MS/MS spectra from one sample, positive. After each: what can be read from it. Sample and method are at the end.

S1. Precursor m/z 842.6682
**+, below 10%** 91.0539 [C7H7+], 681.6177
**++, 10-50%** 67.0542 [C5H7+], 69.0699 [C5H9+], 81.0697 [C6H9+], 83.0854 [C6H11+], 93.0698 [C7H9+], 95.0853 [C7H11+], 97.1010 [C7H13+], 109.1010 [C8H13+], 119.0853 [C9H11+], 121.1011 [C9H13+], 133.1010 [C10H13+], 263.2327, 298.2733 [C18H36NO2+], 644.5955 [C42H78NO3+], 663.6093, 680.6157 [C42H82NO5+]
**+++, above 50% of base peak** 60.0445 [C2H6NO+], 262.2525 [C18H32N+], 280.2628 [C18H34NO+], 662.6061 [C42H80NO4+]
ID: Probably HexCer 42:2;O4, C48H91NO10, as [M+H]+. RT = 10.8 min

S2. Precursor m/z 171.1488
**+, below 10%** 83.0853 [C6H11+ (loss of C3H8N2O)], 100.1119 [C6H14N+ (loss of C3H5NO)]
**++, 10-50%** 72.0443 [C3H6NO+ (loss of C6H13N)]
**+++, above 50% of base peak** 89.0708 [C3H9N2O+ (loss of C6H10)], 171.1488 [C9H19N2O+ (precursor)]
ID: Ion C9H19N2O+, likely [M+H]+ of C9H18N2O; structure open. RT = 10.9 min.
Structure candidates for C9H18N2O [M+H]+, most likely first: 3-Cyclohexyl-1,1-dimethylurea, CN(C)C(=O)NC1CCCCC1 28%; not listed 72%

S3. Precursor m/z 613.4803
**++, 10-50%** 67.0543 [C5H7+], 69.0699 [C5H9+], 93.0698 [C7H9+], 119.0854 [C9H11+], 149.1323 [C11H17+], 185.0957 [C13H13O+], 191.1791 [C14H23+], 203.1068 [C13H15O2+], 221.1159 [C13H17O3+], 295.2058 [C21H27O+], 313.2154 [C21H29O2+], 331.2261 [C21H31O3+], 473.4344 [C32H57O2+]
**+++, above 50% of base peak** 81.0698 [C6H9+], 95.0854 [C7H11+], 107.0854 [C8H11+], 109.1011 [C8H13+], 121.1010 [C9H13+], 123.0438 [C7H7O2+], 135.1168 [C10H15+], 349.2366 [C21H33O4+], 613.4797 [C37H66NaO5+ (precursor)]
ID: Tentative composition C37H66NaO5+. This ion alone may not settle the call. RT = 10.8 min

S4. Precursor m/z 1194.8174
**+, below 10%** 620.2910, 676.3536, 711.2773, 732.4158
**++, 10-50%** 83.0489 [C5H7O+], 107.0489 [C7H7O+ hydroxybenzyl], 149.0594 [C9H9O2+], 163.1113 [C11H15O+], 205.1218 [C13H17O2+], 415.1739 [C23H27O7+], 564.2290, 619.2874, 675.3492 [C40H51O9+], 729.2877 [C41H45O12+], 731.4124 [C44H59O9+], 785.3492 [C45H53O12+], 787.4747 [C48H67O9+], 841.4113 [C49H61O12+], 843.5361 [C52H75O9+], 899.5989 [C56H83O9+]
**+++, above 50% of base peak** 219.1738 [C15H23O+ (*Cc1cc(C(C)(C)C)c(O)c(C(C)(C)C)c1)], 563.2255
ID: [M+NH4]+ of C73H108O12, probably Antioxidant 1010, CC(C)(C)c1cc(CCC(=O)OCC(COC(=O)CCc2cc(C(C)(C)C)c(O)c(C(C)(C)C)c2)(COC(=O)CCc2cc(C(C)(C)C)c(O)c(C(C)(C)C)c2)COC(=O)CCc2cc(C(C)(C)C)c(O)c(C(C)(C)C)c2)cc(C(C)(C)C)c1O. RT = 10.6 min.
Structure candidates for C73H108O12 [M+NH4]+, most likely first: Antioxidant 1010, CC(C)(C)c1cc(CCC(=O)OCC(COC(=O)CCc2cc(C(C)(C)C)c(O)c(C(C)(C)C)c2)(COC(=O)CCc2cc(C(C)(C)C)c(O)c(C(C)(C)C)c2)COC(=O)CCc2cc(C(C)(C)C)c(O)c(C(C)(C)C)c2)cc(C(C)(C)C)c1O 84%; not listed 16%

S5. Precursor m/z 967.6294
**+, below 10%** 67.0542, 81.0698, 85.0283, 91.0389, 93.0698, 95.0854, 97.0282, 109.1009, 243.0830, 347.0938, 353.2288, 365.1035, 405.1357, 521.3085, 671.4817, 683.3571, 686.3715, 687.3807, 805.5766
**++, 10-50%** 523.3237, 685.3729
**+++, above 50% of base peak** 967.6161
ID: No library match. Formula: undetermined. Precursor loses C6H10O5 to 805.5766. Low-mass fragments fit 109.1009 C8H13+, 97.0282 C5H5O2+, 95.0854 C7H11+, 93.0698 C7H9+, 91.0389 C3H7O3+, 85.0283 C4H5O2+, 81.0698 C6H9+, 67.0542 C5H7+. RT = 10.7 min

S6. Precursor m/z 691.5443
**+, below 10%** 57.0700 [C4H9+], 67.0543 [C5H7+], 69.0698 [C5H9+], 71.0856 [C5H11+], 81.0698 [C6H9+], 83.0852 [C6H11+], 95.0853 [C7H11+], 97.1009 [C7H13+], 109.1009 [C8H13+], 133.1003 [C10H13+], 137.1322 [C10H17+], 283.2628 [C18H35O2+], 339.2884 [C21H39O3+], 354.2686, 393.2615 [C21H38NaO5+], 409.2932 [C24H41O5+], 479.2693, 535.3342, 621.7394, 647.4550
**++, 10-50%** 353.2649 [C19H38NaO4+]
**+++, above 50% of base peak** 691.5455 [C40H76NaO7+ (precursor)]
ID: Tentative composition C40H76NaO7+. This ion alone may not settle the call. RT = 10.7 min

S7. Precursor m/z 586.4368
**+, below 10%** 57.0701 [C4H9+], 419.2531, 531.3782
**++, 10-50%** 306.1247 [C16H21NO3P+], 362.1871 [C20H29NO3P+], 475.3152, 530.3749 [C32H53NO3P+ (loss of C4H8)], 586.4368 [C36H61NO3P+ (precursor)]
**+++, above 50% of base peak** 418.2495 [C24H37NO3P+], 474.3120 [C28H45NO3P+]
ID: Ion C36H61NO3P+, likely [M+H]+ of C36H60NO3P; structure open. RT = 10.6 min.
Structure candidates for C36H60NO3P [M+H]+, most likely first: CCCCN(CCCC)P(=O)(Oc1ccc(C(C)(C)C)cc1C(C)(C)C)Oc1ccc(C(C)(C)C)cc1C(C)(C)C (in silico) 11%; CC(C)(C)c1cc(C(C)(C)C)c(OP(N)(=O)Oc2c(C(C)(C)C)cc(C(C)(C)C)cc2C(C)(C)C)c(C(C)(C)C)c1 (in silico) 3%; not listed 86%

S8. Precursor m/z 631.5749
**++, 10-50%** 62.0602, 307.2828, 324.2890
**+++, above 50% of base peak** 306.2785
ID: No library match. Tentative formulas, best first: C40H75N2O3+ (85% of fragment height). If right, neutral C40H74N2O3, [M+H]+. If C40H75N2O3+: main product ions: 324.2890 C20H38NO2+, 306.2785 C20H36NO+, 62.0602 C2H8NO+. RT = 10.8 min

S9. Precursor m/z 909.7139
**++, 10-50%** 67.0542 [C5H7+], 69.0699 [C5H9+], 71.0854 [C5H11+], 79.0541 [C6H7+], 81.0698 [C6H9+], 83.0854 [C6H11+], 93.0698 [C7H9+], 95.0853 [C7H11+], 99.0803 [C6H11O+], 107.0853 [C8H11+], 109.1009 [C8H13+], 121.1008 [C9H13+], 133.1010 [C10H13+], 135.1168 [C10H15+], 141.0908 [C8H13O2+], 147.1168 [C11H15+], 275.1997 [C18H27O2+], 337.2724 [C21H37O3+], 613.4777 [C37H66NaO5+], 629.4747, 653.4725 [C39H66NaO6+]
**+++, above 50% of base peak** 909.7115 [C55H98NaO8+ (precursor)]
ID: Tentative composition C55H98NaO8+. RT = 10.8 min

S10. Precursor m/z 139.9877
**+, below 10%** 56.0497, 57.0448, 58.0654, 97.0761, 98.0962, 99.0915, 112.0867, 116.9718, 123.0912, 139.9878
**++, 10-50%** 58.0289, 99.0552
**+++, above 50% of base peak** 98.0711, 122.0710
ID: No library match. Formula: undetermined. RT = 10.7 min

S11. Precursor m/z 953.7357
**+, below 10%** 67.0542 [C5H7+], 69.0698 [C5H9+], 71.0855 [C5H11+], 79.0541 [C6H7+], 81.0697 [C6H9+], 83.0854 [C6H11+], 93.0696 [C7H9+], 95.0854 [C7H11+], 97.1010 [C7H13+], 107.0853 [C8H11+], 109.1010 [C8H13+], 121.1010 [C9H13+], 135.1164 [C10H15+], 149.1326 [C11H17+], 335.2180 [C18H32NaO4+], 655.4907, 672.4860, 674.5042
**++, 10-50%** 353.2287 [C18H34NaO5+], 671.4832 [C39H68NaO7+], 673.4979 [C39H70NaO7+]
**+++, above 50% of base peak** 953.7371 [C57H102NaO9+ (precursor)]
ID: Tentative composition C57H102NaO9+. RT = 10.9 min

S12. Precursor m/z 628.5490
**+, below 10%** 245.2260 [C18H29+], 314.2761, 451.3771
**++, 10-50%** 57.0701 [C4H9+], 67.0543 [C5H7+], 69.0699 [C5H9+], 71.0855 [C5H11+], 81.0698 [C6H9+], 83.0854 [C6H11+], 85.1010 [C6H13+], 95.0854 [C7H11+], 97.1011 [C7H13+], 109.1011 [C8H13+], 121.1011 [C9H13+], 123.1166 [C9H15+], 263.2366 [C18H31O+], 337.2734 [C21H37O3+], 355.2829 [C21H39O4+], 467.3730, 575.5010 [C37H67O4+ (loss of 2 H2O + NH3)], 593.5128 [C37H69O5+ (loss of H2O + NH3)]
**+++, above 50% of base peak** 313.2730 [C19H37O3+]
ID: Ion C37H74NO6+, likely [M+NH4]+ of C37H70O6; structure open. RT = 10.9 min

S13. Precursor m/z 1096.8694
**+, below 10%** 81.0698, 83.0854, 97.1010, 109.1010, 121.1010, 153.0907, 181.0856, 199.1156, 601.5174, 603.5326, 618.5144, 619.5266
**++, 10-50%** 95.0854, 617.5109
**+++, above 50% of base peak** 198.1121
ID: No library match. Formula: undetermined. Low-mass fragments fit 109.1010 C8H13+, 95.0854 C7H11+, 81.0698 C6H9+. RT = 10.9 min

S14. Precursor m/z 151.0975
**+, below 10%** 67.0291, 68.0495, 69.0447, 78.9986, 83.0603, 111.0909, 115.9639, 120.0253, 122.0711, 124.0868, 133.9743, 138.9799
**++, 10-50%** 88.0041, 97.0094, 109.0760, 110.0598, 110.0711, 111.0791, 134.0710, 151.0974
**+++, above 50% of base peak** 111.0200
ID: Tentative composition C7H11N4+. RT = 10.8 min

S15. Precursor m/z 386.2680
**+, below 10%** 95.0853 [C7H11+], 107.0855 [C8H11+], 119.0853 [C9H11+], 147.1168 [C11H15+], 175.1478 [C13H19+], 182.1172 [C10H16NO2+], 187.1477 [C14H19+], 189.1637 [C14H21+], 196.0962 [C10H14NO3+], 215.1108, 311.1877, 358.2712
**++, 10-50%** 170.1172 [C9H16NO2+], 173.1320 [C13H17+], 191.1790 [C14H23+], 196.1329 [C11H18NO2+], 199.1477 [C15H19+], 369.2615
**+++, above 50% of base peak** 214.1070, 368.2576 [C24H34NO2+ (loss of H2O)], 386.2679 [C24H36NO3+ (precursor)]
ID: Ion C24H36NO3+, likely [M+H]+ of C24H35NO3; structure open. RT = 10.8 min

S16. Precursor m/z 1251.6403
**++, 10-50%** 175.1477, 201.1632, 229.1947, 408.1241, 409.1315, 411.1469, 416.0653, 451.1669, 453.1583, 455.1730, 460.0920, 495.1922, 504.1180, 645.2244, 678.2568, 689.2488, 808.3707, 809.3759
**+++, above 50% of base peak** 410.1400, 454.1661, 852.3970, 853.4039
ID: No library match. Formula: undetermined. RT = 10.7 min

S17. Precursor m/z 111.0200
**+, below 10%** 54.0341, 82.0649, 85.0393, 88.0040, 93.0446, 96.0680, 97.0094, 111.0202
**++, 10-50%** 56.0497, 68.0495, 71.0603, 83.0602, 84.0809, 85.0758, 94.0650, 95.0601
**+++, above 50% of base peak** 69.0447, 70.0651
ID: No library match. Formula: undetermined. RT = 10.7 min

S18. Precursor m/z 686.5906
**++, 10-50%** 55.0545 [C4H7+], 57.0701 [C4H9+], 67.0542 [C5H7+], 69.0699 [C5H9+], 71.0491 [C4H7O+], 71.0854 [C5H11+], 81.0698 [C6H9+], 83.0853 [C6H11+], 95.0853 [C7H11+], 97.1010 [C7H13+], 109.1011 [C8H13+], 111.1166 [C8H15+], 121.1010 [C9H13+], 123.1166 [C9H15+], 245.2259 [C18H29+], 263.2372 [C18H31O+], 340.2916, 353.3053 [C22H41O3+], 355.2828 [C21H39O4+], 601.5153, 619.5274 [C39H71O5+ (loss of CH9NO2)]
**+++, above 50% of base peak** 339.2884 [C21H39O3+]
ID: Tentative composition C40H80NO7+. RT = 10.7 min

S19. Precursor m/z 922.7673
**++, 10-50%** 69.0698 [C5H9+], 83.0854 [C6H11+], 93.0697 [C7H9+], 97.1011 [C7H13+], 107.0852 [C8H11+], 121.1009 [C9H13+], 123.1165 [C9H15+], 135.1167 [C10H15+], 277.2160 [C18H29O2+], 491.3705 [C30H51O5+], 507.4040 [C31H55O5+], 531.4039, 589.4836 [C37H65O5+], 613.4811, 922.7585 [C55H104NO9+ (precursor)]
**+++, above 50% of base peak** 67.0543 [C5H7+], 71.0855 [C5H11+], 81.0698 [C6H9+], 95.0854 [C7H11+], 109.1011 [C8H13+], 467.3717 [C28H51O5+], 575.5019 [C37H67O4+]
ID: Tentative composition C55H104NO9+. RT = 10.8 min

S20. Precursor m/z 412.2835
**+, below 10%** 95.0854 [C7H11+], 109.0646 [C7H9O+], 109.1011 [C8H13+], 119.0853 [C9H11+], 183.1205, 196.0964 [C10H14NO3+], 196.1331 [C11H18NO2+], 201.1634 [C15H21+], 215.1105, 217.1946 [C16H25+], 224.1641 [C13H22NO2+], 231.1741 [C16H23O+], 384.2890 [C25H38NO2+ (loss of CO)]
**++, 10-50%** 97.0647 [C6H9O+], 143.0852 [C11H11+], 170.1172 [C9H16NO2+], 213.1633 [C16H21+], 225.1633 [C17H21+], 394.2732 [C26H36NO2+ (loss of H2O)], 412.2835 [C26H38NO3+ (precursor)]
**+++, above 50% of base peak** 182.1172 [C10H16NO2+], 214.1070
ID: Ion formula C26H38NO3+; adduct and structure open. RT = 10.7 min

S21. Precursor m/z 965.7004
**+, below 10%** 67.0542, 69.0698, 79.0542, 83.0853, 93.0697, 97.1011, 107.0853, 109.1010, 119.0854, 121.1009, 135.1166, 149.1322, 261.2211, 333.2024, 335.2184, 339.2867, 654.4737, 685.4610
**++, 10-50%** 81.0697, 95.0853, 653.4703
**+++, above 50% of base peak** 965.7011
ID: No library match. Formula: undetermined. Low-mass fragments fit 149.1322 C11H17+, 135.1166 C10H15+, 121.1009 C9H13+, 119.0854 C9H11+, 109.1010 C8H13+, 107.0853 C8H11+, 97.1011 C7H13+, 95.0853 C7H11+, 93.0697 C7H9+, 83.0853 C6H11+, 81.0697 C6H9+, 79.0542 C6H7+, 69.0698 C5H9+, 67.0542 C5H7+. RT = 10.8 min

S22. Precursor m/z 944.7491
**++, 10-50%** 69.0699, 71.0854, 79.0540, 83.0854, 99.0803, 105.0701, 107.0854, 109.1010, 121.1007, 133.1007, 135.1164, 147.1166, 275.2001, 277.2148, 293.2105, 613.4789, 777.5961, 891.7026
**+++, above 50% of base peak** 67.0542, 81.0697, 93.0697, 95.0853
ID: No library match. Formula: undetermined. Low-mass fragments fit 147.1166 C11H15+, 135.1164 C10H15+, 133.1007 C10H13+, 121.1007 C9H13+, 109.1010 C8H13+, 107.0854 C8H11+, 105.0701 C8H9+, 99.0803 C6H11O+, 95.0853 C7H11+, 93.0697 C7H9+, 83.0854 C6H11+, 81.0697 C6H9+, 79.0540 C6H7+, 71.0854 C5H11+, 69.0699 C5H9+, 67.0542 C5H7+. RT = 10.9 min

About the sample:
Source: Alternaria
Mass spectrometer: Q Exactive
This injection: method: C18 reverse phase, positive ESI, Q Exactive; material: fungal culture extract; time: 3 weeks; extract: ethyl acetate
Study: Chemical and Genetic Fungal Diversity
Tags: LCMS, ALTERNARIA
Accession: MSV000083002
